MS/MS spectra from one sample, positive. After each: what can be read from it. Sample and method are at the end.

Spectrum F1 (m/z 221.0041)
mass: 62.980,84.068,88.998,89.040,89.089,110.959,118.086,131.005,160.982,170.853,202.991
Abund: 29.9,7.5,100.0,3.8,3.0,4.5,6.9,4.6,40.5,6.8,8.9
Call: Neutral losses: C2H4O2 to 160.982. Formula candidates: C5H5N2O8+, score 0.63. If right, neutral C5H4N2O8, [M+H]+. Eluted at 1.7 min.

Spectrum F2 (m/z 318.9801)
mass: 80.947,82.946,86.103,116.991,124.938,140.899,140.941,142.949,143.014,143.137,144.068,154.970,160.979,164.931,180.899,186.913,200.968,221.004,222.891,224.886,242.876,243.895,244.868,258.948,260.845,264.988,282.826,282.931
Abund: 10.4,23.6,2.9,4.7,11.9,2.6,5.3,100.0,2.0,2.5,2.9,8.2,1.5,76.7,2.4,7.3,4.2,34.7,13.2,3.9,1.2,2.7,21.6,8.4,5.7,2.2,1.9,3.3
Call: Likely inorganic or metal-containing ion. Eluted at 1.7 min.

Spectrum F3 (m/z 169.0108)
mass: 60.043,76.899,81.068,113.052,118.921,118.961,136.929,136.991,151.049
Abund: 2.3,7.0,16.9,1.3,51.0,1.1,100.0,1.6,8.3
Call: Likely inorganic or metal-containing ion. Eluted at 1.8 min.

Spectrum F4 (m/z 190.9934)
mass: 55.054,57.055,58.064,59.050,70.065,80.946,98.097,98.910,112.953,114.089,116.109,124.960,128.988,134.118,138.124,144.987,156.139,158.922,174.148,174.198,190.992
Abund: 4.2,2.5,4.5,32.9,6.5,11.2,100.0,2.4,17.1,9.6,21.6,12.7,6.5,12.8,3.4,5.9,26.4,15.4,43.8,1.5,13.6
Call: Not annotated. Eluted at 1.8 min.

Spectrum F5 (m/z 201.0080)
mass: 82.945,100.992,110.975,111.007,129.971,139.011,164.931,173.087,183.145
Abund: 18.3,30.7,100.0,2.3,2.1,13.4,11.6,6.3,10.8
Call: Likely inorganic or metal-containing ion. Eluted at 2.0 min.

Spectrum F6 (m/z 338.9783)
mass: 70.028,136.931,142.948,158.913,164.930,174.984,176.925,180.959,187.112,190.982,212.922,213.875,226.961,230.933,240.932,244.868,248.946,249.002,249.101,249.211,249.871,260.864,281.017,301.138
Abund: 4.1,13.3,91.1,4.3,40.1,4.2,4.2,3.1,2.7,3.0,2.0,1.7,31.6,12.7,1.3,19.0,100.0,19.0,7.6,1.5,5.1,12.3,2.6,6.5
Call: Likely inorganic or metal-containing ion. Eluted at 2.0 min.

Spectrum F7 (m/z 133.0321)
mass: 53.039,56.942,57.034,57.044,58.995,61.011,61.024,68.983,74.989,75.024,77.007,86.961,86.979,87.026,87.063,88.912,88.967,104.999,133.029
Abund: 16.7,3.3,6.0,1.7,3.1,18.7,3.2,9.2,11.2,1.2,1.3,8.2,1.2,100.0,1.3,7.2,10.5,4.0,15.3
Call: Likely formula C5H8O2S ([M+H]+, ion C5H9O2S+). Eluted at 2.0 min.
Peak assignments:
- m/z 53.039 C4H5+ (CH4O2S lost)
- m/z 57.034 C3H5O+ (C2H4OS lost)
- m/z 61.011 C2H5S+ (C3H4O2 lost)
- m/z 74.989 C2H3OS+ (C3H6O lost)
- m/z 87.026 C4H7S+ (CH2O2 lost)
Structure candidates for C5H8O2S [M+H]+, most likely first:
- 3-methylsulfanyloxolan-2-one, CSC1CCOC1=O 42%
- not listed 58%

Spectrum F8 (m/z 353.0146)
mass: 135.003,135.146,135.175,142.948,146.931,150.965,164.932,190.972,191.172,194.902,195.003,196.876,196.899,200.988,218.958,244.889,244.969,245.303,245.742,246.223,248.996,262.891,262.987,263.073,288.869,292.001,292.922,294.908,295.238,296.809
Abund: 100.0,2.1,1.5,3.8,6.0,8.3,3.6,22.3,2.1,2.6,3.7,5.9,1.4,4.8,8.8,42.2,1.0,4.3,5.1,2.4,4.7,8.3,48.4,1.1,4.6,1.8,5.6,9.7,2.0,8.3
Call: Likely inorganic or metal-containing ion. Eluted at 2.0 min.

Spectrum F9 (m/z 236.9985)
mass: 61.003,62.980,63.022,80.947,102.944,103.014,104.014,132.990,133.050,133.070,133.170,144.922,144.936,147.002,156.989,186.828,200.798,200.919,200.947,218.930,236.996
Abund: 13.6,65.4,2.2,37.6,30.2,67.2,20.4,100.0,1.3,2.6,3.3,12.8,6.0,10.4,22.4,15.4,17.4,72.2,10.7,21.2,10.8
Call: Likely inorganic or metal-containing ion. This scan alone may not settle the call. Eluted at 2.3 min.

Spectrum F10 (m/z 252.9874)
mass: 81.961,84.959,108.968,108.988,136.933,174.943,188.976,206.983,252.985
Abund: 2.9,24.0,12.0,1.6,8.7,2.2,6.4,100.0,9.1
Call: Likely inorganic or metal-containing ion. Eluted at 2.4 min.

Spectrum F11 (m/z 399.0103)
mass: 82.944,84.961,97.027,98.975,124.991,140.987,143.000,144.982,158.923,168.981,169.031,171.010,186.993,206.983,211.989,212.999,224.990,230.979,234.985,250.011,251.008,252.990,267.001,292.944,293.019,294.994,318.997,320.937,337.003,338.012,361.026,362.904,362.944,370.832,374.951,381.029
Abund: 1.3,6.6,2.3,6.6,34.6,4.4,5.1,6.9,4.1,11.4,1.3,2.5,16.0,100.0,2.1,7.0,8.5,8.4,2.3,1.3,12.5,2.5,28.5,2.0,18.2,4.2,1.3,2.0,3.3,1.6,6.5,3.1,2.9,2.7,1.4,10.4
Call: Formula candidates: C11H16N2O8PS2+, score 0.28. Eluted at 2.4 min.

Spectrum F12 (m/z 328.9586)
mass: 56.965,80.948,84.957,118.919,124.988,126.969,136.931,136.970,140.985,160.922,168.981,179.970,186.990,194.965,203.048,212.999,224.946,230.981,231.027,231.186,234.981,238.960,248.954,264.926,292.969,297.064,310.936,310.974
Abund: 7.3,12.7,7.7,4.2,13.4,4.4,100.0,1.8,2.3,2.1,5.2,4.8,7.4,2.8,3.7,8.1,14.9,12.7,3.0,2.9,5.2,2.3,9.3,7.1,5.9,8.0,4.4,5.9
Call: Likely inorganic or metal-containing ion. This scan alone may not settle the call. Eluted at 2.4 min.

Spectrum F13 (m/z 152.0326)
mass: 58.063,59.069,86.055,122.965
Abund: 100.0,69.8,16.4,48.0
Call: The ion is C5H7NNaO3+. This ion alone may not settle the call. Some main peaks are unassigned, so the spectrum may be mixed. Eluted at 2.4 min.

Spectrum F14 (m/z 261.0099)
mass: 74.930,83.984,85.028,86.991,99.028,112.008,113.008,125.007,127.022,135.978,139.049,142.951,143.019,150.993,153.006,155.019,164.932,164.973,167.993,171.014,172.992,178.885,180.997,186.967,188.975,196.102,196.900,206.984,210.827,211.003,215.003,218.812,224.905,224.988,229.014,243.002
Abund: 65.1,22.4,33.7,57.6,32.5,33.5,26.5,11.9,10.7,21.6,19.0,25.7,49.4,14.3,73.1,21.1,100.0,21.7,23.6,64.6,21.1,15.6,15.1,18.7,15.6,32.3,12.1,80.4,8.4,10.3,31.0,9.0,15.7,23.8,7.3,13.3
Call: Neutral losses: 2 H2O to 224.988, CH2O2 to 215.003. Eluted at 2.5 min.

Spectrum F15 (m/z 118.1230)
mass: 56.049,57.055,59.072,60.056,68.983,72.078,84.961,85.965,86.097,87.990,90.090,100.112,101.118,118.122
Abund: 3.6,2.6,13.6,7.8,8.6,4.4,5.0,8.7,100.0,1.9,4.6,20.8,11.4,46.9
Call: The ion is C6H16NO+. This scan alone may not settle the call. Eluted at 2.5 min.
Peak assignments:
- m/z 86.097 C5H12N+ (CH4O lost)
- m/z 100.112 C6H14N+ (H2O lost)
- m/z 118.122 C6H16NO+ (precursor)
Structure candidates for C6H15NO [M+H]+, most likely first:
- N,N-diethylethanamine oxide, CC[N+]([O-])(CC)CC 28%
- not listed 72%

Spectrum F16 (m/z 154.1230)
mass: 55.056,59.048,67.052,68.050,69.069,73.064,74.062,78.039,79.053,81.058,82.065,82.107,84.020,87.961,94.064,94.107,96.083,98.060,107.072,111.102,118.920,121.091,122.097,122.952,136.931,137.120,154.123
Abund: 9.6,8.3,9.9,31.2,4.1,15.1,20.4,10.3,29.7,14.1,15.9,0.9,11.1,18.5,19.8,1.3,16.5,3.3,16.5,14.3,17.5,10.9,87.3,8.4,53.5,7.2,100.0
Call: Likely formula C9H15NO ([M+H]+, ion C9H16NO+). Eluted at 2.5 min.

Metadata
Sample origin: Mus musculus
MS platform: 6545 Q-TOF LC/MS
Study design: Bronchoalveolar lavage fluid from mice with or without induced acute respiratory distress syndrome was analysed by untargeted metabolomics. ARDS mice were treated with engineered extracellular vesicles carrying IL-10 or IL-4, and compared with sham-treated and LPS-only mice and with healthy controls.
Preparation in this study: BALF extracted with chloroform-methanol-water (1:3:1); LC-MS/MS on Agilent 6545 Q-TOF, Poroshell 120 SB-C18 column (2.1 x 100 mm, 2.7 um), positive electrospray.
Latitude and longitude as deposited: 40.00 N, 83.02 W
Health: ARDS (acute respiratory distress syndrome)
Treatment: LPS, no vesicle treatment
Extract: chloroform-methanol-water (1:3:1)
Material: bronchoalveolar lavage fluid
Dataset: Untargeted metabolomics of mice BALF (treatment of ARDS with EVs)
